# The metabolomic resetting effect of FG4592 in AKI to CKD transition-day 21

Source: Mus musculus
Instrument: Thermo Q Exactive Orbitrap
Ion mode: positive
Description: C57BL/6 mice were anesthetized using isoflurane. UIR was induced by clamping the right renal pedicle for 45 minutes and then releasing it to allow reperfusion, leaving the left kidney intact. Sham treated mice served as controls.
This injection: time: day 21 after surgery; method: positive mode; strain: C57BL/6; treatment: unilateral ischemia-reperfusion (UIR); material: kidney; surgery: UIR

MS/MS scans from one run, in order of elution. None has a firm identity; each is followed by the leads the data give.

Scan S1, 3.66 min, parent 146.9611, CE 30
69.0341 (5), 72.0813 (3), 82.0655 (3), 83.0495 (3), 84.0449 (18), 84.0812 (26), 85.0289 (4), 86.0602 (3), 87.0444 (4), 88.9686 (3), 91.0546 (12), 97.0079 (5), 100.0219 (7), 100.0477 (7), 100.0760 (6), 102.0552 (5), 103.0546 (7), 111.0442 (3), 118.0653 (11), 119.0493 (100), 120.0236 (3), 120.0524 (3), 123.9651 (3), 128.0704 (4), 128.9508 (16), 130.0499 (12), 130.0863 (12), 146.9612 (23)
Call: No formula scored well. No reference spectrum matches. The spectrum may be mixed.

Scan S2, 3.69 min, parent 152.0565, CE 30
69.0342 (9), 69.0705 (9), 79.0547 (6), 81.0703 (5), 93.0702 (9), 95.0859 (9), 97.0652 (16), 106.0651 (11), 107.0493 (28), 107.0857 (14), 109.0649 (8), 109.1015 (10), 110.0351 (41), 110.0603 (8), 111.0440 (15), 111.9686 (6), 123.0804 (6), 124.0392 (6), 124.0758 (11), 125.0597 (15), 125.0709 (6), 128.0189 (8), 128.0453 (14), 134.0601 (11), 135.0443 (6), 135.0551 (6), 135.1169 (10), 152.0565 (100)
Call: Tentative composition C5H6N5O+. The spectrum may be mixed.

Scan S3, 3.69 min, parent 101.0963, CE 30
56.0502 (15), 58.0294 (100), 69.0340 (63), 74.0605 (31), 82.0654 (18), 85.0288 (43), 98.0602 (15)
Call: No formula scored well. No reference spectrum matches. The spectrum may be mixed.

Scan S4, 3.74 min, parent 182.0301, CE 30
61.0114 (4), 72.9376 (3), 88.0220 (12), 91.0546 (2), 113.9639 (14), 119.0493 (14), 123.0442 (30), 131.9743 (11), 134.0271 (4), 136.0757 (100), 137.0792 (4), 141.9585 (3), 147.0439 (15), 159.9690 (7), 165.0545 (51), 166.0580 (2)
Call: Tentative composition C5H12NO2S2+. This scan alone may not settle the call. Much of the strong signal is not assigned to this ion. The spectrum may be mixed.

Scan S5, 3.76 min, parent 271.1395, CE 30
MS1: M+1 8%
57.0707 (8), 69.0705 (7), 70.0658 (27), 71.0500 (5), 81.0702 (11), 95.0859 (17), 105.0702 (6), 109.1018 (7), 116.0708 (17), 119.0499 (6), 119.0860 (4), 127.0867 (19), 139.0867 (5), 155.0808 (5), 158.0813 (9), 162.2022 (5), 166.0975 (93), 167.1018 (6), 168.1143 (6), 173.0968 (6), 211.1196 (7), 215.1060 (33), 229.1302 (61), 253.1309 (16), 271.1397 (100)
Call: Neutral losses: H2O to 253.1309, C2H2O to 229.1302. Fragments with one fitting formula: 166.0975 C8H12N3O+, 158.0813 C7H12NO3+, 139.0867 C7H11N2O+, 127.0867 C6H11N2O+, 116.0708 C5H10NO2+, 70.0658 C4H8N+, 69.0705 C5H9+. Often a marker: 70.0658 (proline immonium); isomers are possible. No formula scored well. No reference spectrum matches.

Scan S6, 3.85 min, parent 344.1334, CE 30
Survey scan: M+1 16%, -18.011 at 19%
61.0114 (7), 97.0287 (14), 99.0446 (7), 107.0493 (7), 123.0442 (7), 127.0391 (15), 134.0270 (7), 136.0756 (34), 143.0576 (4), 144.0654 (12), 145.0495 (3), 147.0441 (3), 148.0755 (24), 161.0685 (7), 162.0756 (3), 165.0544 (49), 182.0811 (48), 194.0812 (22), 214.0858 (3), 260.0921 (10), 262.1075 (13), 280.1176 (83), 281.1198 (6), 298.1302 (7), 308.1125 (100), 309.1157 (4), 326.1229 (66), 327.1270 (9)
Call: [M+H]+ of C15H21NO8; probably N-Fructosyl tyrosine, O=C(O)C(Cc1ccc(O)cc1)NCC1(O)OC(CO)C(O)C1O or a near isomer. Class: Carboxylic acids and derivatives.
Possible structures for C15H21NO8 [M+H]+ (probability): N-(1-deoxy-fructopyranos-1-yl)-tyrosine betaine, O=C(O)C(Cc1ccc(O)cc1)NCC1(O)OCC(O)C(O)C1O: 0.18 | N-Fructosyl tyrosine, O=C(O)C(Cc1ccc(O)cc1)NCC1(O)OC(CO)C(O)C1O: 0.17 | O=C(O)C(Cc1ccc(O)cc1)NCC(=O)C(O)C(O)C(O)CO: 0.03 | other: 0.62
Peaks: 326.1229 C15H20NO7+ (H2O lost) | 308.1125 C15H18NO6+ (2 H2O lost) | 280.1176 C14H18NO5+ (CH2O2 + H2O lost) | 262.1075 C14H16NO4+ (CH6O4 lost) | 260.0921 C14H14NO4+ (CH8O4 lost) | 194.0812 C10H12NO3+ | 182.0811 C9H12NO3+ | 165.0544 C9H9O3+ | 148.0755 C9H10NO+ | 144.0654 C6H10NO3+ | 136.0756 C8H10NO+ | 127.0391 C6H7O3+ | 123.0442 C7H7O2+ | 107.0493 C7H7O+ | 99.0446 C5H7O2+ | 97.0287 C5H5O2+

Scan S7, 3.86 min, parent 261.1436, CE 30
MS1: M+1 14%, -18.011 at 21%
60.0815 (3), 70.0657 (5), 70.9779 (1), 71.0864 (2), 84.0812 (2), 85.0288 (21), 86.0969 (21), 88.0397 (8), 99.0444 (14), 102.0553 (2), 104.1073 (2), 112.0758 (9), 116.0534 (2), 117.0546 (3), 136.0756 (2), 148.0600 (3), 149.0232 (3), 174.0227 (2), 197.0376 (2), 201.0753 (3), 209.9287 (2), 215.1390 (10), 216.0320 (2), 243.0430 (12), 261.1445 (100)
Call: Tentative composition C11H21N2O5+. The call may need more than this one scan.
Peaks: 261.1445 precursor | 215.1390 C10H19N2O3+ (CH2O2 lost) | 201.0753 C9H13O5+ (C2H8N2 lost) | 148.0600 C5H10NO4+ | 136.0756 C8H10NO+ | 117.0546 C5H9O3+ | 112.0758 C6H10NO+ | 104.1073 C5H14NO+ | 102.0553 C4H8NO2+ | 99.0444 C5H7O2+ | 88.0397 C3H6NO2+ | 86.0969 C5H12N+ | 85.0288 C4H5O2+ | 84.0812 C5H10N+ | 71.0864 C5H11+ | 70.0657 C4H8N+ | 60.0815 C3H10N+

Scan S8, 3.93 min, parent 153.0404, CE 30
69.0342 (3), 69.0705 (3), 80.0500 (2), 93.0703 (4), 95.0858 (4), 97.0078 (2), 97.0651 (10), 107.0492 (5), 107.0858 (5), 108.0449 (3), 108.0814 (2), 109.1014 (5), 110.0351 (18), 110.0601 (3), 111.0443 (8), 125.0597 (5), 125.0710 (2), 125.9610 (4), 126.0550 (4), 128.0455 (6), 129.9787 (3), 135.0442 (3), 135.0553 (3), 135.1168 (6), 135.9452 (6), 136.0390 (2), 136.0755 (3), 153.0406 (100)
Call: Tentative composition C5H5N4O2+. The spectrum may be mixed.

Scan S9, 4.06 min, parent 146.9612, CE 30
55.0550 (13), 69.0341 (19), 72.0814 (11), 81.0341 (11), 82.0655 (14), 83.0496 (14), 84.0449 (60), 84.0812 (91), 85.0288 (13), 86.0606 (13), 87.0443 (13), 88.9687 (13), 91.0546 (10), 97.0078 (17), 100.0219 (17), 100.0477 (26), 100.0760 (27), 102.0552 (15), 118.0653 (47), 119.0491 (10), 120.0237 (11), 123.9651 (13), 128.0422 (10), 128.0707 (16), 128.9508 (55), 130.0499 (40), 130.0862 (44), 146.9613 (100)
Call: Neutral losses: H2O to 128.9508. No formula scored well. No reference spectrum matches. The spectrum may be mixed.

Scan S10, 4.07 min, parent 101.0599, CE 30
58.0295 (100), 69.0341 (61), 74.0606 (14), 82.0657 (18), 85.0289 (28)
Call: Ion C5H9O2+, likely [M+H]+ of C5H8O2; structure open. The spectrum may be mixed.

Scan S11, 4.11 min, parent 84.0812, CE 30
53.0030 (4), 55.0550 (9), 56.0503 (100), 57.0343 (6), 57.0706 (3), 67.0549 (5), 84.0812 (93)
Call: Ion C5H10N+, likely [M+H]+ of C5H9N; structure open. The spectrum may be mixed.
Possible structures for C5H9N [M+H]+ (probability): Pentanenitrile, CCCCC#N: 0.19 | 2-methyl-3-methylideneazetidine, C=C1CNC1C: 0.04 | other: 0.77
Peaks: 84.0812 precursor | 67.0549 C5H7+ (NH3 lost) | 56.0503 C3H6N+ (C2H4 lost) | 55.0550 C4H7+ (CH3N lost)

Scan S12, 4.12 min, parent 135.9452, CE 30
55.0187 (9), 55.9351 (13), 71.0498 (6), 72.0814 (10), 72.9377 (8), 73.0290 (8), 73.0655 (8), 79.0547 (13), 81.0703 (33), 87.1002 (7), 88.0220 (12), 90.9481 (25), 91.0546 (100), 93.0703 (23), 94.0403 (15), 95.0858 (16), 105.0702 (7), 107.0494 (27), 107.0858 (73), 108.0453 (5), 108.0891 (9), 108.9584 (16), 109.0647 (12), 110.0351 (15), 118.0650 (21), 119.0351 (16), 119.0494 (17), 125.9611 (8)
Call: No formula scored well. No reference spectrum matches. The spectrum may be mixed.

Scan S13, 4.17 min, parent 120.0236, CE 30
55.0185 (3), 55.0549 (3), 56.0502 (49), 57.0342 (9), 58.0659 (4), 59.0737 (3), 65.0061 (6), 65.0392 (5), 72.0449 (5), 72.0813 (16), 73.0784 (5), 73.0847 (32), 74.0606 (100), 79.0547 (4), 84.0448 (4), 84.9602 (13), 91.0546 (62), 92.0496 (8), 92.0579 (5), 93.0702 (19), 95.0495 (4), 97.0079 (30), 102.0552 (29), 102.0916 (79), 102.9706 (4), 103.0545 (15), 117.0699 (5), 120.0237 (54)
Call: Fragments with one fitting formula: 72.0449 C3H6NO+. No formula scored well. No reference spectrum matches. The spectrum may be mixed.

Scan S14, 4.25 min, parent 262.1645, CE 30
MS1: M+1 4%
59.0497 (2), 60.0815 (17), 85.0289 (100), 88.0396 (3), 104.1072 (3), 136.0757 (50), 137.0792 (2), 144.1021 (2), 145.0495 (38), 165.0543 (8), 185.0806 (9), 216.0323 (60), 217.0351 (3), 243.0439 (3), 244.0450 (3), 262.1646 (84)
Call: Tentatively the lipid CAR 5:0;O (C12H23NO5, [M+H]+).
Peaks: 262.1646 precursor | 185.0806 C9H13O4+ (C3H11NO lost) | 145.0495 C6H9O4+ | 136.0757 C8H10NO+ | 85.0289 C4H5O2+ | 60.0815 C3H10N+

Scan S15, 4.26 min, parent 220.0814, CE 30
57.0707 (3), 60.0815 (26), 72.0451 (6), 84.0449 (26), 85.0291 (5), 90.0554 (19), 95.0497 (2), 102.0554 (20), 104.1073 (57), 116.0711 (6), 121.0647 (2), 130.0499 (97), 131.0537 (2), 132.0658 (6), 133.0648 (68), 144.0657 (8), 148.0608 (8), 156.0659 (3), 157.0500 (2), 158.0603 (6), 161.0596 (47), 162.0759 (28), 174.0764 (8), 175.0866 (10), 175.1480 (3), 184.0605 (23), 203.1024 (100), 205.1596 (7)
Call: Ion C8H14NO6+, likely [M+H]+ of C8H13NO6; structure open. The spectrum may be mixed.
Possible structures for C8H13NO6 [M+H]+ (probability): N-lactoylglutamic acid, CC(O)C(=O)NC(CCC(=O)O)C(=O)O: 0.10 | other: 0.90
Peaks: 184.0605 C8H10NO4+ (2 H2O lost) | 174.0764 C7H12NO4+ (CH2O2 lost) | 162.0759 C6H12NO4+ (C2H2O2 lost) | 148.0608 C5H10NO4+ (C3H4O2 lost) | 144.0657 C6H10NO3+ (C2H4O3 lost) | 132.0658 C5H10NO3+ (C3H4O3 lost) | 130.0499 C5H8NO3+ (C3H6O3 lost) | 116.0711 C5H10NO2+ | 104.1073 C5H14NO+ | 102.0554 C4H8NO2+ | 90.0554 C3H8NO2+ | 85.0291 C4H5O2+ | 84.0449 C4H6NO+ | 72.0451 C3H6NO+ | 60.0815 C3H10N+

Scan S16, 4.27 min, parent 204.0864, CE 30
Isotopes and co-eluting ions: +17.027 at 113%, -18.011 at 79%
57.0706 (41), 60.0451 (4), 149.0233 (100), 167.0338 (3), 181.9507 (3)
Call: Tentative composition C8H14NO5+. This ion alone may not settle the call. Much of the strong signal is not assigned to this ion.

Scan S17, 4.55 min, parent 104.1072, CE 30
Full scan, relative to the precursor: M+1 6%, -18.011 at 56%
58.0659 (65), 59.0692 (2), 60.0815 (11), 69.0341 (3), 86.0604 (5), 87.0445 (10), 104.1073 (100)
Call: Tentative composition C5H14NO+. This ion alone may not settle the call.
Peaks: 104.1073 precursor | 60.0815 C3H10N+ (C2H4O lost) | 58.0659 C3H8N+ (C2H6O lost)

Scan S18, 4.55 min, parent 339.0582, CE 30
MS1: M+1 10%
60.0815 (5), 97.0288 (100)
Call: Tentative composition C10H16N2O9P+.
Possible structures for C10H15N2O9P [M+H]+ (probability): Cc1cn(C2OC(COP(=O)(O)O)C(O)C2O)c(=O)nc1O: 0.43 | Cc1cc(=O)[nH]c(=O)n1C1OC(COP(=O)(O)O)C(O)C1O: 0.16 | other: 0.41
Peaks: 97.0288 C5H5O2+ | 60.0815 C3H10N+

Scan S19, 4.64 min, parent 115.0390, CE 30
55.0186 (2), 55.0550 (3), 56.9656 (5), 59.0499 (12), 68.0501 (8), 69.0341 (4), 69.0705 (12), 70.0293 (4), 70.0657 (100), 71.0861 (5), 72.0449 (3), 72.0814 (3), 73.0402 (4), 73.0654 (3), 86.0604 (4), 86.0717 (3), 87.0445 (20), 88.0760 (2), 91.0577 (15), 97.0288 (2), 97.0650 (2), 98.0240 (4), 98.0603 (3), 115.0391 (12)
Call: Fragments with one fitting formula: 87.0445 C4H7O2+. No formula scored well. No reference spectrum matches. The spectrum may be mixed.
